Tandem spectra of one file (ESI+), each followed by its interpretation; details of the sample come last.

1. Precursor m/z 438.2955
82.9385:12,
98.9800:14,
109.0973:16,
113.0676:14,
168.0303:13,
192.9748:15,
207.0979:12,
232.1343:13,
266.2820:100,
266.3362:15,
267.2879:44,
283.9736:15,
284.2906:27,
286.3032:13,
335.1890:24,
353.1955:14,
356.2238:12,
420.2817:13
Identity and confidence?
The ion is C21H45NO6P+. A better scan would help confirm this. Retention 6.9 min.

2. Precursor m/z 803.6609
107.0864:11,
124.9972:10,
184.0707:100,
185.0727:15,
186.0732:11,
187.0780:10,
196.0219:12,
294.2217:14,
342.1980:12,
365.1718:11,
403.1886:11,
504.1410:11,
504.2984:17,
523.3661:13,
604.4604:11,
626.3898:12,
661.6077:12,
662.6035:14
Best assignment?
Ion formula probably C45H92N2O7P+. Retention 7.2 min.

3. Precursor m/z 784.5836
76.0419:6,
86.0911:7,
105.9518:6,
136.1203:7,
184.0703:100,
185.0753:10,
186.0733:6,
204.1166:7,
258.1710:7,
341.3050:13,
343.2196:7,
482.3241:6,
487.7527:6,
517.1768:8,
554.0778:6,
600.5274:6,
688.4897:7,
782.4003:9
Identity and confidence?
The ion is C44H83NO8P+. Retention 7.2 min.

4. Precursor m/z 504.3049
95.0824:4,
120.9633:18,
145.9932:5,
164.0050:5,
194.9986:18,
210.9693:6,
265.2487:5 C16H34NaO+,
267.2696:7 C18H35O+,
308.9787:4,
341.3008:33,
342.3080:7,
381.2968:6 C21H42NaO4+ loss of C2H6NO3P,
382.2963:9,
443.2521:17 C21H41NaO6P+ loss of C2H7NO,
461.2621:100 C21H43NaO7P+ loss of C2H5N,
462.2681:31,
463.2738:8,
504.3059:10 precursor
Which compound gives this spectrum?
A weak lead: LPE 18:0, C23H48NO7P, [M+Na]+. Estimated probability 0.62. Retention 7.3 min.

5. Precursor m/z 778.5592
87.0955:8,
184.0721:19,
228.0636:8,
310.3102:11 C20H40NO+,
311.3080:9,
319.2202:7,
339.2804:11,
341.3033:100 C21H41O3+,
342.3087:27,
406.3117:8,
421.2679:23 C21H42O6P+,
464.3108:31 C23H47NO6P+,
479.2246:7,
482.3195:62 C23H49NO7P+,
482.3979:8 C25H57NO5P+,
483.3279:25 C27H47O7+,
486.3266:8,
721.4884:8
Annotation?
Ion formula probably C41H81NO10P+. Estimated probability 0.59. Retention 7.4 min.

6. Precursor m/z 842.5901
86.1077:2,
104.1032:27,
184.0708:3,
243.1321:2,
404.8828:2,
437.9722:2,
487.2796:17 C25H44O7P+,
488.2774:6 C24H43NO7P+,
488.4643:2,
489.2815:3,
539.5057:2,
545.2742:2,
546.3543:100 C28H53NO7P+,
547.3559:20,
548.3568:11,
634.5940:2,
661.5957:2,
713.4410:2
Best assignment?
Ion formula probably C46H85NO10P+. A better scan would help confirm this. Estimated probability 0.80. Retention 7.4 min.

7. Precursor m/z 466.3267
83.0689:11,
89.0545:11,
109.0641:13 C7H9O+,
112.1100:16,
120.0759:11,
124.9993:12 C2H6O4P+,
140.0681:11,
142.0395:11,
151.0064:17,
168.0338:27,
204.0597:10,
211.1514:10,
294.3140:100 C20H40N+ loss of C3H9O6P,
295.3226:28,
296.3140:10,
312.3217:19,
313.3632:11,
392.2870:13
What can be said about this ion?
A weak lead: LPE O-18:1, C23H48NO6P, [M+H]+. A better scan would help confirm this. Estimated probability 0.53. Retention 7.6 min.

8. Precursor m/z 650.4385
123.1129:10,
133.0806:10,
150.1945:11,
184.0717:100,
226.0329:11 C9H8NO6+,
233.0167:9,
319.2346:9,
321.2328:36,
322.2679:9,
344.8579:9,
349.2686:11,
391.3104:11,
412.2113:9 C17H35NO8P+,
460.2240:10,
478.2375:13,
483.3635:10 C28H51O6+ loss of C5H14NO3P,
648.3302:17,
650.4365:21 precursor
What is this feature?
Probably PC 25:1;O, C33H64NO9P, as [M+H]+. Estimated probability 0.75. Retention 7.9 min.

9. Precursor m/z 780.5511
60.0369:13,
74.9657:13,
146.9785:27,
184.0693:100,
194.0811:14 C10H12NO3+,
198.2323:15,
235.2372:17,
264.2689:18 C18H34N+,
385.2702:14,
439.3375:15 C26H47O5+,
478.2726:14 C26H41NO5P+,
483.2455:18 C25H40O7P+,
573.4857:16 C37H65O4+,
599.4901:14,
608.4841:13,
721.4221:15,
721.4715:40 C41H70O8P+ loss of C3H9N,
780.5492:14 precursor
Best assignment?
Ion formula probably C44H79NO8P+. Likely class: Glycerophospholipids. Estimated probability 0.75. Retention 7.9 min.

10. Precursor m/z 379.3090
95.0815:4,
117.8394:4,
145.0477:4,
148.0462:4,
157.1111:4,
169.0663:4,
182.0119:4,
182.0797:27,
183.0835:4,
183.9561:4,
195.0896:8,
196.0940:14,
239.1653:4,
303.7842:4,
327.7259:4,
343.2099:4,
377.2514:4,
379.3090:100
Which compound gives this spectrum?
Ion formula probably C24H40N2Na+. A better scan would help confirm this. Retention 7.9 min.

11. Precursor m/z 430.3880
81.0682:9 C6H9+,
104.1040:10,
113.1100:10,
124.9928:8,
150.1337:9,
168.0289:9,
173.0338:10,
174.1469:9 C9H20NO2+,
184.0713:9,
257.0862:10,
292.2915:8,
299.2383:10,
305.2586:9,
311.2929:100 C20H39O2+ loss of C5H13NO2,
312.3008:27,
313.3203:10,
316.6649:9,
428.3752:13
Identity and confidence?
Ion formula probably C25H52NO4+. Estimated probability 0.74. Retention 8.0 min.

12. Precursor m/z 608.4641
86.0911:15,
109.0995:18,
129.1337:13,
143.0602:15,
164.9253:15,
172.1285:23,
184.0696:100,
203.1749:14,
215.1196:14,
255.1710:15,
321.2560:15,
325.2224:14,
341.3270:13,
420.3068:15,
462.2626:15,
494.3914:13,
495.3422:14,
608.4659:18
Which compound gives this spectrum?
Ion formula probably C32H67NO7P+. Retention 8.0 min.

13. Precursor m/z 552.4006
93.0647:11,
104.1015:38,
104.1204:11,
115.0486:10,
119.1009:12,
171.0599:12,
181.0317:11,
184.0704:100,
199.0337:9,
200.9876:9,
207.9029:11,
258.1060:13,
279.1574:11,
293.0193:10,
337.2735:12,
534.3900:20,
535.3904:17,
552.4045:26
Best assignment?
The ion is C28H59NO7P+. A better scan would help confirm this. Retention 8.1 min.

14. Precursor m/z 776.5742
125.0016:6,
136.0692:6,
155.1011:7,
184.0717:100,
185.0728:9,
264.2818:7,
265.2599:6,
292.2608:7 C19H34NO+,
341.3084:7,
439.3083:7,
476.3526:7,
575.5679:8,
597.4897:8 C39H65O4+ loss of C3H18NO5P,
598.4821:10 C31H69NO7P+ loss of C11H14O2,
633.5667:7,
718.6802:7,
721.4594:9,
776.5778:13 precursor
What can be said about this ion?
A weak lead: PC 34:1;O, C42H82NO9P, [M+H]+. Estimated probability 0.60. Retention 8.3 min.

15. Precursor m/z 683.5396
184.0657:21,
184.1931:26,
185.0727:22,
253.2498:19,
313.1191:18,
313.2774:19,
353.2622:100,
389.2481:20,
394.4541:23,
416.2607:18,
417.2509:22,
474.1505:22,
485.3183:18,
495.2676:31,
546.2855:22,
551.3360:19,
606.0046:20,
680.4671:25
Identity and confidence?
Ion formula probably C38H76NaO8+. A better scan would help confirm this. Much of the strong signal is not assigned to this ion. Retention 8.3 min.

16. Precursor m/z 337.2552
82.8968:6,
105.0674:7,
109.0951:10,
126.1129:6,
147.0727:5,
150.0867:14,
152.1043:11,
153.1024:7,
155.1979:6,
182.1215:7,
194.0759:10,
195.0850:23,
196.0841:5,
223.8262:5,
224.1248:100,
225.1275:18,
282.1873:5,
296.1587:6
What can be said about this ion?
Ion formula probably C20H34NO3+. What was isolated is the M+1 isotope of that ion. Retention 8.4 min.

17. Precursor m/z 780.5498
108.0824:6,
135.9233:7,
146.9799:29,
147.9819:7,
184.0712:100,
185.0793:6 C9H13O4+,
343.1842:6 C14H32O7P+,
449.2822:10 C26H42O4P+,
575.5042:10,
597.4829:14,
598.4877:9,
599.4902:7,
600.5034:6,
601.5229:7,
661.5981:7,
721.4727:18 C41H70O8P+ loss of C3H9N,
722.4872:8,
780.5479:25 precursor
Best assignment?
Likely formula C44H78NO8P ([M+H]+, ion C44H79NO8P+). Estimated probability 0.81. Retention 8.5 min.

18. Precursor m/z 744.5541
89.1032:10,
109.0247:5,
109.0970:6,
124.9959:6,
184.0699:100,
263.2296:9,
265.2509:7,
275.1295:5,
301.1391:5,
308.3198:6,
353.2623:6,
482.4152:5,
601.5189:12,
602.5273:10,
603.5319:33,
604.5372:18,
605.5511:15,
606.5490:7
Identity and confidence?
The ion is C41H79NO8P+. Retention 8.5 min.

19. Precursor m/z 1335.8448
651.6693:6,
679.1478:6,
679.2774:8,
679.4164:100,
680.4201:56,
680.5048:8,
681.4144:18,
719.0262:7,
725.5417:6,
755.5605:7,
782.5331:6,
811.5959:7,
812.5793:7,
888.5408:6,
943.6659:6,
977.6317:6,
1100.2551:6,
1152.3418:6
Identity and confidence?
Ion formula probably C78H120NaO16+. Another ion of the same compound would help confirm this. Much of the strong signal is not assigned to this ion. Retention 8.6 min.

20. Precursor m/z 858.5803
97.0981:23,
129.0634:21,
154.1225:21 C9H16NO+,
184.0710:100,
252.1468:21,
279.2364:23,
283.0165:28,
299.2376:19 C21H31O+,
473.4320:19 C32H57O2+,
505.3108:23,
601.5280:22,
602.5173:26,
675.5243:23,
675.6307:44 C44H83O4+ loss of C2H2NO7P,
676.6356:30,
799.4996:33,
800.5052:29 C42H75NO11P+ loss of C4H10,
858.5805:56 precursor
Identity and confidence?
Ion formula probably C46H85NO11P+. A better scan would help confirm this. Estimated probability 0.72. Retention 8.6 min.

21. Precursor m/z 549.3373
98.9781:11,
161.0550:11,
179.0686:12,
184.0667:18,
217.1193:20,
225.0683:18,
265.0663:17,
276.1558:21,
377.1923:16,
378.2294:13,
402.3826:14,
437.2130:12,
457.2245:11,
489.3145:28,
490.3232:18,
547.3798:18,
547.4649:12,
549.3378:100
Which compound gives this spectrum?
The ion is C29H50NaO8+. A better scan would help confirm this. Retention 8.9 min.

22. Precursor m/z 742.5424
137.1336:15,
146.9813:20,
164.0069:11,
184.0706:100,
241.0755:14,
265.2544:14,
558.4864:20 C36H64NO3+ loss of C5H13O5P,
559.4895:17,
577.5067:14,
599.5009:17 C39H67O4+ loss of C2H10NO4P,
601.5168:16 C39H69O4+ loss of C2H8NO4P,
603.5341:89 C39H71O4+ loss of C2H6NO4P,
603.6384:12,
604.5408:21,
682.4767:58 C38H69NO7P+ loss of C3H8O,
683.4837:29,
684.5082:12,
740.5173:13
Annotation?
Ion formula probably C41H77NO8P+. Likely class: Glycerophospholipids. Estimated probability 0.58. Retention 9.0 min.

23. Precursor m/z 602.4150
104.1008:44,
146.9828:20 C4H4O4P+,
147.9812:12,
177.1266:14 C12H17O+,
196.1268:12,
198.0898:14,
230.1190:13,
243.1291:12,
269.1877:13,
319.2633:16 C21H35O2+,
338.3368:14,
397.3643:20 C25H49O3+,
409.2741:14,
521.4020:29,
522.4011:15 C29H58NNaO3P+ loss of CH4O4,
543.3414:100 C27H53NaO7P+ loss of C3H9N,
544.3455:26,
602.4114:20 precursor
What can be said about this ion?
Ion formula probably C30H62NNaO7P+. Estimated probability 0.58. Retention 9.1 min.

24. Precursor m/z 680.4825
127.1110:18 C8H15O+,
138.0523:17,
184.0724:25,
185.0688:17,
321.2354:18,
337.2007:16,
353.2619:23,
381.2981:14,
495.2661:18 C30H40O4P+ loss of C12H27N,
496.2703:15,
507.3153:14,
551.3295:100 C34H48O4P+ loss of C8H19N,
552.3280:18,
607.3888:68 C38H56O4P+ loss of C4H11N,
608.3876:23 C37H55NO4P+ loss of C5H12,
663.4554:33 C42H64O4P+ loss of NH3,
664.4637:18,
680.4813:15 precursor
What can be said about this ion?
Ion formula probably C42H67NO4P+. A better scan would help confirm this. Estimated probability 0.81. Retention 9.2 min.

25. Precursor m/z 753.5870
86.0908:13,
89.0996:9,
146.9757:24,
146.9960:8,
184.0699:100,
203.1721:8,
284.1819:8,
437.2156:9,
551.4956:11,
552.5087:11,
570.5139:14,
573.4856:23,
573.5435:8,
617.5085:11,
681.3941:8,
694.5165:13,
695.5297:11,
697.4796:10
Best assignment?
Ion formula probably C43H82N2O6P+. Retention 9.3 min.

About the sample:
Study organism: Homo sapiens
Mass spectrometer: maXis
Preparation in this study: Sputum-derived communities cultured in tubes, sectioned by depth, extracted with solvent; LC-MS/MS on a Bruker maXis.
Sample metadata: material: sputum culture section
Project: 3D WinCF Tubes
Keywords: cystic fibrosis
